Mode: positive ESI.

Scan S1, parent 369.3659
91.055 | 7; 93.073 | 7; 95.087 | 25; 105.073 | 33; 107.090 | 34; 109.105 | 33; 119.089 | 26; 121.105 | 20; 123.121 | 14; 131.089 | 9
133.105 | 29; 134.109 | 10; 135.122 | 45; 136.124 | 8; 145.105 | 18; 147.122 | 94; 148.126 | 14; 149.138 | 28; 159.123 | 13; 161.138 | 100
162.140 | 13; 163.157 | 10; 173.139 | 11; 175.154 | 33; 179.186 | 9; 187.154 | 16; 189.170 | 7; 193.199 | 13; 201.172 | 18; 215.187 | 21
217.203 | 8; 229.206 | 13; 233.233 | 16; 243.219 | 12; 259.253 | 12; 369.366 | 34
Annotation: Small ions: 161.138 C6H17N4O+, 147.122 C5H15N4O+, 91.055 C7H7+. Observed at 12.1 min.

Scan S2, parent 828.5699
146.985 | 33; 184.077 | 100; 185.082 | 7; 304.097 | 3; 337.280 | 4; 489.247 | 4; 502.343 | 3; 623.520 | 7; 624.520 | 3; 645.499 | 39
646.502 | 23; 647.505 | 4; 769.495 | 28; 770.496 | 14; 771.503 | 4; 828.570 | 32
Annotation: Ion formula probably C43H84NNaO10P+. Another ion of the same compound would help confirm this. (p = 0.65). Observed at 11.7 min.
Annotated peaks: 828.570 = C43H84NNaO10P+ precursor; 770.496 = C39H74NNaO10P+ (C4H10 lost); 769.495 = C40H75NaO10P+ (C3H9N lost); 146.985 = C4H4O4P+

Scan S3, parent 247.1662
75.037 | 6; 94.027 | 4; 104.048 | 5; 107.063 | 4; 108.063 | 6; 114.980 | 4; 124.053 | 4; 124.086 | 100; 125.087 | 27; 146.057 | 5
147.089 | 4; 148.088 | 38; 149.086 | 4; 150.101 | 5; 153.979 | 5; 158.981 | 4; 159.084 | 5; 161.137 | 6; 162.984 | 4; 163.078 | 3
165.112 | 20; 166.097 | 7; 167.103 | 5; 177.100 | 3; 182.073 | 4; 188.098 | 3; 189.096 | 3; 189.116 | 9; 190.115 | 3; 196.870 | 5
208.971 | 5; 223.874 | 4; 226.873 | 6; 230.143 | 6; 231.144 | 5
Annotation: Ion formula probably C16H23O2+. This scan alone may not settle the call. Some main peaks are unassigned, so the spectrum may be mixed. Observed at 16.4 min.

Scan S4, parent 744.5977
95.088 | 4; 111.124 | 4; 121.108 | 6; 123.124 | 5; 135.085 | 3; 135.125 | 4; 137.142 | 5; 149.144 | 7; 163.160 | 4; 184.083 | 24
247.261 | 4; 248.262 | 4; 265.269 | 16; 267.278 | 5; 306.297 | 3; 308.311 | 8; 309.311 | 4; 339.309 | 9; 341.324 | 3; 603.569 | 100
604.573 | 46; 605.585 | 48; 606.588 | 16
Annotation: Ion formula probably C39H84N3NaO6P+. Another ion of the same compound would help confirm this. (p = 0.57). Observed at 12.9 min.
Annotated peaks: 267.278 = C17H35N2+

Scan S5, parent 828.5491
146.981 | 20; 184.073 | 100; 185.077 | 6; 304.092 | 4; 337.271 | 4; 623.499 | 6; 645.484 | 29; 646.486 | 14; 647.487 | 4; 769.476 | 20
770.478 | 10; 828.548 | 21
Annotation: Ion formula probably C46H80NNaO8P+. Class: Glycerophospholipids. (p = 0.89). Observed at 11.6 min.
Annotated peaks: 828.548 = C46H80NNaO8P+ precursor; 769.476 = C43H71NaO8P+ (C3H9N lost); 146.981 = C2H5NaO4P+

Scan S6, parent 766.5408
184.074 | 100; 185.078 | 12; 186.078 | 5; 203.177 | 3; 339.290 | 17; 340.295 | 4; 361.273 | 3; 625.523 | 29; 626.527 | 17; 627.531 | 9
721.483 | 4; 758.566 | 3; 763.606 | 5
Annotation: Ion formula probably C43H77NO8P+. This scan alone may not settle the call. (p = 0.76). Observed at 12.2 min.
Annotated peaks: 627.531 = C41H71O4+; 626.527 = C37H73NO4P+; 339.290 = C21H39O3+

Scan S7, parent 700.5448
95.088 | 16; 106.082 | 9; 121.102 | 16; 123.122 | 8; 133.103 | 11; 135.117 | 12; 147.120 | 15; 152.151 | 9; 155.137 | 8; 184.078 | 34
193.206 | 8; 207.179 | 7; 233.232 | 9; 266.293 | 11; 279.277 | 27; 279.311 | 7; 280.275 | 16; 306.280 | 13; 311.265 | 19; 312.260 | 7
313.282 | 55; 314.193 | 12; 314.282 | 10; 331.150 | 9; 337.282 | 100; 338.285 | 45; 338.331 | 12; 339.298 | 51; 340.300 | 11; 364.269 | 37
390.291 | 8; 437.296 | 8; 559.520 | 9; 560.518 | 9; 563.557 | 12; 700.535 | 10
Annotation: Small ions: 135.117 C10H15+. Observed at 12.5 min.

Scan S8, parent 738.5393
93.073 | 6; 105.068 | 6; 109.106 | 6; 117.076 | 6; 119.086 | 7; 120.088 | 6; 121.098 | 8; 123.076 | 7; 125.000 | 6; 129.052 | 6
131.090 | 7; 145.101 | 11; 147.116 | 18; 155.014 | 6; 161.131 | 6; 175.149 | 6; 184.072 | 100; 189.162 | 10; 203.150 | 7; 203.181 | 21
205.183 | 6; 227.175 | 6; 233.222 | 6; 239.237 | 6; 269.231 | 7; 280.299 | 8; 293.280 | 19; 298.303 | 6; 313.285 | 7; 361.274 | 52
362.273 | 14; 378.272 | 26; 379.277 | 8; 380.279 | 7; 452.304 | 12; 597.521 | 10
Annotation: Ion formula probably C42H77NO7P+. Class: Glycerophospholipids. (p = 0.84). Observed at 12.8 min.
Annotated peaks: 597.521 = C40H69O3+; 378.272 = C19H41NO4P+; 361.274 = C23H37O3+; 313.285 = C23H37+; 293.280 = C20H37O+; 280.299 = C19H38N+; 239.237 = C16H31O+; 189.162 = C14H21+; 184.072 = C5H15NO4P+; 175.149 = C13H19+; 161.131 = C12H17+; 147.116 = C11H15+; 145.101 = C11H13+; 125.000 = C2H6O4P+; 119.086 = C9H11+; 105.068 = C8H9+

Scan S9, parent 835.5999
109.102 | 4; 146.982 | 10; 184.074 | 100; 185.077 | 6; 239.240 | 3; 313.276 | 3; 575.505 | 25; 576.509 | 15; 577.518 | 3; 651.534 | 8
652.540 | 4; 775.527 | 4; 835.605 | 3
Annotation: Ion formula probably C47H84N2O8P+. Observed at 11.7 min.
Annotated peaks: 184.074 = C12H10NO+; 146.982 = C4H4O4P+

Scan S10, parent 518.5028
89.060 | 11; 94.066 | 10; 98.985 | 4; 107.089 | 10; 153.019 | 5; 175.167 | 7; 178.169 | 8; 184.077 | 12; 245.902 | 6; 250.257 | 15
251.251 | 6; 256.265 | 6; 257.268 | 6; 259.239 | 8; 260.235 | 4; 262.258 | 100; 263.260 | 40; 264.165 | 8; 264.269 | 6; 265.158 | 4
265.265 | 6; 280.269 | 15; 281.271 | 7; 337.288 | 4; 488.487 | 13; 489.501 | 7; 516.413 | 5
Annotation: Small ions: 94.066 C6H8N+, 89.060 C4H9O2+. Observed at 12.4 min.

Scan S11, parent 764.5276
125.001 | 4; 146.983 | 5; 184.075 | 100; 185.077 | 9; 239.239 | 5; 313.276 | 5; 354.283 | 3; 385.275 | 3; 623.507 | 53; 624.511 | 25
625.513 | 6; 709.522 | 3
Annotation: The ion is C43H75NO8P+. Class: Glycerophospholipids. This scan alone may not settle the call. (p = 0.94). Observed at 11.9 min.
Annotated peaks: 184.075 = C12H10NO+; 146.983 = C4H4O4P+

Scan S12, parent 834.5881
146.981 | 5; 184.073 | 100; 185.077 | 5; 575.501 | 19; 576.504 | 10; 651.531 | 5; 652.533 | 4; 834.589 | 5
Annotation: Ion formula probably C46H86NNaO8P+. Class: Glycerophospholipids. Another ion of the same compound would help confirm this. (p = 0.85). Observed at 11.8 min.
Annotated peaks: 834.589 = C46H86NNaO8P+ precursor; 146.981 = C2H5NaO4P+

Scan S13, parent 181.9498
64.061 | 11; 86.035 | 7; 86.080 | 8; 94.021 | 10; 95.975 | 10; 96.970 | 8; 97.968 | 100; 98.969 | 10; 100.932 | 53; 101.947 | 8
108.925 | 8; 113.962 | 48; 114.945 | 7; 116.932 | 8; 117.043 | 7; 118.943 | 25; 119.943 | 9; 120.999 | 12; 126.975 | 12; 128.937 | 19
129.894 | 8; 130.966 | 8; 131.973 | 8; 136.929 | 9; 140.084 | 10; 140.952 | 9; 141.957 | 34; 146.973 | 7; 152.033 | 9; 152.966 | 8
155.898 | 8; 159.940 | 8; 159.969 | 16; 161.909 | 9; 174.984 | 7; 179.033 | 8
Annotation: Likely inorganic or metal-containing ion. (p = 0.80). Observed at 16.8 min.

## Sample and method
Source: Homo sapiens
Acquired on: maXis
Preparation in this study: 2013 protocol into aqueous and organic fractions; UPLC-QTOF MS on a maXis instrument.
Method: organic extract, maXis
Material: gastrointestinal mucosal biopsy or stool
Study: Human dataset
Keywords: Human, Gastrointestinal tract
Accession: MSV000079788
